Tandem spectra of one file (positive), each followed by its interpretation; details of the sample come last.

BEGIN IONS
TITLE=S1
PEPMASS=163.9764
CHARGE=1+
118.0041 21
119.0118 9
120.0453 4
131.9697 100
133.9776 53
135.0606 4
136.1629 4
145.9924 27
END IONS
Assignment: Likely inorganic or metal-containing ion. A better scan would help confirm this. Elutes at 426 s.

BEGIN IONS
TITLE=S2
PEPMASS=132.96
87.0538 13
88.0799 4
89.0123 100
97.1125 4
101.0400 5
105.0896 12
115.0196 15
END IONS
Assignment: Likely inorganic or metal-containing ion. A better scan would help confirm this. Elutes at 427 s.

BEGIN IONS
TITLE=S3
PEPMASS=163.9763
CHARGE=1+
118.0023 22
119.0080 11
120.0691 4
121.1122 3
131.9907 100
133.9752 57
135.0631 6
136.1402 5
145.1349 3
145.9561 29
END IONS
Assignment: Likely inorganic or metal-containing ion. A better scan would help confirm this. Elutes at 428 s.

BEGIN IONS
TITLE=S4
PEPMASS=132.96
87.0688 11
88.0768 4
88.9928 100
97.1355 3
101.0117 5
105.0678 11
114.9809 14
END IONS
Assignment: Likely inorganic or metal-containing ion. A better scan would help confirm this. Elutes at 428 s.

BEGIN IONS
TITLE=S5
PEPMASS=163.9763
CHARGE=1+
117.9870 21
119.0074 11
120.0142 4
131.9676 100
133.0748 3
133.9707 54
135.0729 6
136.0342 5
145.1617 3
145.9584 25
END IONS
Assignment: Likely inorganic or metal-containing ion. A better scan would help confirm this. Elutes at 429 s.

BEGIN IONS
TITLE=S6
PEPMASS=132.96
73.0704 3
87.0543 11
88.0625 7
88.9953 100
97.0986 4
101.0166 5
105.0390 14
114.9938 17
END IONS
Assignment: Likely inorganic or metal-containing ion. A better scan would help confirm this. Elutes at 429 s.

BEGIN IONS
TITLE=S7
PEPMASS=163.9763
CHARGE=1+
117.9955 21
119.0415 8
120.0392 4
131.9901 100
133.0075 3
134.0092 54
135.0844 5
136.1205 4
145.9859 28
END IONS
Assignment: Likely inorganic or metal-containing ion. A better scan would help confirm this. Elutes at 430 s.

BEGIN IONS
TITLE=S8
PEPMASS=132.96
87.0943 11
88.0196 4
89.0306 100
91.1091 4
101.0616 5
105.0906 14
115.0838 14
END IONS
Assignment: Likely inorganic or metal-containing ion. A better scan would help confirm this. Elutes at 430 s.

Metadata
Mass spectrometer: LTQ Orbitrap Velos (Thermo Scientific)
Preparation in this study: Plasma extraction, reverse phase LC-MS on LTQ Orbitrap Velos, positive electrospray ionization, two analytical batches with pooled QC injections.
Run type: pooled QC
Dataset: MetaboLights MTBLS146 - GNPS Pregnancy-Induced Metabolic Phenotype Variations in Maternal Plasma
Keywords: Homo sapiens
Accession: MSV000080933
